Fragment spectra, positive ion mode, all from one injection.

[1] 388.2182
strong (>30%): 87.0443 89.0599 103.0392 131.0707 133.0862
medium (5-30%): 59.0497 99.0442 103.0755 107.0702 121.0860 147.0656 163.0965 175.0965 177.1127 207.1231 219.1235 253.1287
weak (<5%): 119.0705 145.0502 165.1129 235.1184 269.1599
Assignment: Tentative composition C15H34NO10+. (p = 0.56). tR 2.4 min.
Chance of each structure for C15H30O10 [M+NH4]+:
  11% O=C(O)OCCOCCOCCOCCOCCOCCOCCO
  89% something else
Peak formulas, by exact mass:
  59.0497 C3H7O+
  87.0443 C4H7O2+
  89.0599 C4H9O2+
  99.0442 C5H7O2+
  103.0392 C4H7O3+
  103.0755 C5H11O2+
  107.0702 C4H11O3+
  121.0860 C5H13O3+
  131.0707 C6H11O3+
  147.0656 C6H11O4+
  163.0965 C7H15O4+
  175.0965 C8H15O4+
  207.1231 C9H19O5+ (loss of C6H15NO5)
  253.1287 C10H21O7+ (loss of C5H13NO3)

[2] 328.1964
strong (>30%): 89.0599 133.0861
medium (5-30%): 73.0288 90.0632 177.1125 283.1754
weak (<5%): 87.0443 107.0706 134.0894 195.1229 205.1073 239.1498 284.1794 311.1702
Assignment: [M+NH4]+ of C13H26O8, probably O=COCCOCCOCCOCCOCCOCCO. Class: Carboxylic acids and derivatives. (p = 0.75). tR 2.4 min.
Chance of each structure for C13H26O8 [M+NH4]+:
  75% O=COCCOCCOCCOCCOCCOCCO
  25% something else
Peak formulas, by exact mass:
  73.0288 C3H5O2+
  89.0599 C4H9O2+ (*CCOCCO)
  283.1754 C12H27O7+ (loss of CH3NO)

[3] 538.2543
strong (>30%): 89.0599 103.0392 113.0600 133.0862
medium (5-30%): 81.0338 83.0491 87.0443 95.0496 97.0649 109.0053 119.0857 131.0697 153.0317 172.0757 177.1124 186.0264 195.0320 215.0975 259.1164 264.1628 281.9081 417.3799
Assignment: Ranked ion formulas (unconfirmed): C29H36N3O7+ (score 0.31, explains 83%). Fragments with one fitting formula: 119.0857 C9H11+, 113.0600 C6H9O2+, 103.0392 C4H7O3+, 97.0649 C6H9O+, 95.0496 C6H7O+, 89.0599 C4H9O2+, 87.0443 C4H7O2+, 83.0491 C5H7O+, 81.0338 C5H5O+. Often a marker: 89.0599 (polyethylene glycol unit); isomers are possible. tR 2.4 min.

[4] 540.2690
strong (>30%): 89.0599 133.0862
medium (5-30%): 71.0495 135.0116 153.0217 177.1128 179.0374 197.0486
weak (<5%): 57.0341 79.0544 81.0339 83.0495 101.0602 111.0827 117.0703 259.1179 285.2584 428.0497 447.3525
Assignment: Fragments with one fitting formula: 89.0599 C4H9O2+, 71.0495 C4H7O+. Often a marker: 89.0599 (polyethylene glycol unit); isomers are possible. tR 2.3 min.

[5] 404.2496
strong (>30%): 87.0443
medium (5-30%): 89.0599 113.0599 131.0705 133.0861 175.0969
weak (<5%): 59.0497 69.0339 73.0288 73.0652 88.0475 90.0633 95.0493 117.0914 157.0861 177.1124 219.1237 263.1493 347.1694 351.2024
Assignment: Tentative composition C16H38NO10+. Another ion of the same compound would help confirm this. (p = 0.59). tR 2.3 min.
Peak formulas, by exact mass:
  73.0288 C3H5O2+
  87.0443 C4H7O2+
  89.0599 C4H9O2+
  113.0599 C6H9O2+
  131.0705 C6H11O3+
  175.0969 C8H15O4+

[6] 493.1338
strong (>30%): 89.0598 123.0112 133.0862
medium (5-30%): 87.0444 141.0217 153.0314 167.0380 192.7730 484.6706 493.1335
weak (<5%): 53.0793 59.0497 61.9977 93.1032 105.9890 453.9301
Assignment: Fragments with one fitting formula: 89.0598 C4H9O2+, 87.0444 C4H7O2+. Often a marker: 89.0598 (polyethylene glycol unit); isomers are possible. tR 2.4 min.

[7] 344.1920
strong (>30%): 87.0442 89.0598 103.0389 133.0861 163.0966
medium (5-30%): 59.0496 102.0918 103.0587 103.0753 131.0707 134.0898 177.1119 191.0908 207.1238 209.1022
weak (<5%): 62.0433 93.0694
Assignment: C13H30NO9+; most likely C13H26O9 as [M+NH4]+. No structure assigned. (p = 0.83). tR 2.2 min.
Peak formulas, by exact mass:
  59.0496 C3H7O+
  87.0442 C4H7O2+
  89.0598 C4H9O2+
  93.0694 C7H9+
  103.0389 C4H7O3+
  103.0753 C5H11O2+
  131.0707 C6H11O3+
  163.0966 C7H15O4+ (loss of C6H15NO5)
  207.1238 C9H19O5+ (loss of C4H11NO4)
  209.1022 C8H17O6+ (loss of C5H13NO3)

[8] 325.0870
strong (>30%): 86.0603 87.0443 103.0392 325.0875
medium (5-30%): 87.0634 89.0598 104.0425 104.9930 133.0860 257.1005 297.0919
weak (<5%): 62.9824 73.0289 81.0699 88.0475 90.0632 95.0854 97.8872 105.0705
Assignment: Ranked ion formulas (unconfirmed): C10H17N2O10+ (score 0.15, explains 63%). Mass differences fit CO to 297.0919. Fragments with one fitting formula: 103.0392 C4H7O3+, 89.0598 C4H9O2+, 87.0443 C4H7O2+, 86.0603 C4H8NO+. Often a marker: 89.0598 (polyethylene glycol unit); isomers are possible. tR 2.1 min.

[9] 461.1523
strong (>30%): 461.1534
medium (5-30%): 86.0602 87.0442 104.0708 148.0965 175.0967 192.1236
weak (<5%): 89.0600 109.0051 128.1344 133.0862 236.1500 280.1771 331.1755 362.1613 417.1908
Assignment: Ranked ion formulas (unconfirmed): C20H26N2NaO9+ (score 0.14, explains 87%). Fragments with one fitting formula: 148.0965 C6H14NO3+, 104.0708 C4H10NO2+, 89.0600 C4H9O2+, 87.0442 C4H7O2+, 86.0602 C4H8NO+. Often a marker: 89.0600 (polyethylene glycol unit); isomers are possible. tR 2.1 min.

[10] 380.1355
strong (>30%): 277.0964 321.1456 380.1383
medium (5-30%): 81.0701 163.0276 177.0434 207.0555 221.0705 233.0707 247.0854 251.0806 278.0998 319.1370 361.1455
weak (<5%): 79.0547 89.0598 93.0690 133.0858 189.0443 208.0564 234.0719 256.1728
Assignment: Fragments with one fitting formula: 89.0598 C4H9O2+, 81.0701 C6H9+, 79.0547 C6H7+. tR 2.3 min.

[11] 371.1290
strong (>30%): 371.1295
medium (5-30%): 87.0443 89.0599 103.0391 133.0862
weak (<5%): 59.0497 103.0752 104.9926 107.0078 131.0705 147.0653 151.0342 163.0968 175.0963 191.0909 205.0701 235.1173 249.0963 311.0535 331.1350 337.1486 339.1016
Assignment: Ranked ion formulas (unconfirmed): C12H23N2O11+ (score 0.27, explains 84%). Fragments with one fitting formula: 131.0705 C6H11O3+, 103.0391 C4H7O3+, 89.0599 C4H9O2+, 87.0443 C4H7O2+. Often a marker: 89.0599 (polyethylene glycol unit); isomers are possible. tR 2.1 min.

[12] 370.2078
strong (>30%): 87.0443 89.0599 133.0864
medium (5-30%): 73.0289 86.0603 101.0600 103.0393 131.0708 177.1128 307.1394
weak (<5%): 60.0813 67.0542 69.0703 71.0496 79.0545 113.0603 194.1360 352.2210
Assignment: Ranked ion formulas (unconfirmed): C15H32NO9+ (score 0.76, explains 93%). Assuming C15H32NO9+: main product ions: 307.1394 C13H23O8+, 131.0708 C6H11O3+, 113.0603 C6H9O2+, 103.0393 C4H7O3+, 101.0600 C5H9O2+, 89.0599 C4H9O2+, 87.0443 C4H7O2+, 73.0289 C3H5O2+. tR 2.4 min.

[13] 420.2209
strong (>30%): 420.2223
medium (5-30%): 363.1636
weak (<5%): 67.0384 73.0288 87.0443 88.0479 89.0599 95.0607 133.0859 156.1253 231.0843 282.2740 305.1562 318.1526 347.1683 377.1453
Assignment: C17H35NNaO9+; most likely C17H35NO9 as [M+Na]+. No structure assigned. Another ion of the same compound would help confirm this. (p = 0.88). tR 2.4 min.
Peak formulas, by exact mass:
  73.0288 C3H5O2+
  87.0443 C4H7O2+
  89.0599 C4H9O2+
  231.0843 C8H16NaO6+ (loss of C9H19NO3)
  305.1562 C12H26NaO7+ (loss of C5H9NO2)
  318.1526 C12H25NNaO7+ (loss of C5H10O2)
  347.1683 C14H28NaO8+ (loss of C3H7NO)
  363.1636 C14H28NaO9+ (loss of C3H7N)
  420.2223 C17H35NNaO9+ (precursor)

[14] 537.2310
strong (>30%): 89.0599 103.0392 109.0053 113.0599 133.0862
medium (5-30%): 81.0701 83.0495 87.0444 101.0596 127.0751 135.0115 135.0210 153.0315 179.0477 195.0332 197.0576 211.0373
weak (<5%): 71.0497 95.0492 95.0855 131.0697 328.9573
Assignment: Ranked ion formulas (unconfirmed): C20H42O14P+ (score 0.65, explains 94%); C25H38NaO11+ (score 0.33, explains 94%). Top candidate: [M+H]+ of C20H41O14P. Assuming C20H42O14P+: fragments: 211.0373 C6H12O6P+, 197.0576 C6H14O5P+, 179.0477 C6H12O4P+, 153.0315 C4H10O4P+, 135.0210 C4H8O3P+, 131.0697 C6H11O3+, 127.0751 C7H11O2+, 113.0599 C6H9O2+, 109.0053 C2H6O3P+, 103.0392 C4H7O3+, 101.0596 C5H9O2+, 95.0855 C7H11+, 95.0492 C6H7O+, 89.0599 C4H9O2+, 87.0444 C4H7O2+, 83.0495 C5H7O+, 81.0701 C6H9+, 71.0497 C4H7O+. tR 2.3 min.

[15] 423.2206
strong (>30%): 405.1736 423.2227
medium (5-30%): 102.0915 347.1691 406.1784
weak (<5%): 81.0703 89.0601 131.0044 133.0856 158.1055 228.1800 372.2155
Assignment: Tentative composition C17H36NaO10+. Another ion of the same compound would help confirm this. tR 2.4 min.

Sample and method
Instrument: Q Exactive
Run details: run type: blank; method: C18 RP-UHPLC Q Exactive positive
Title: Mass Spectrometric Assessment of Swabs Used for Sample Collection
Tags: Swab, metabolomics, GNPS, feces
MassIVE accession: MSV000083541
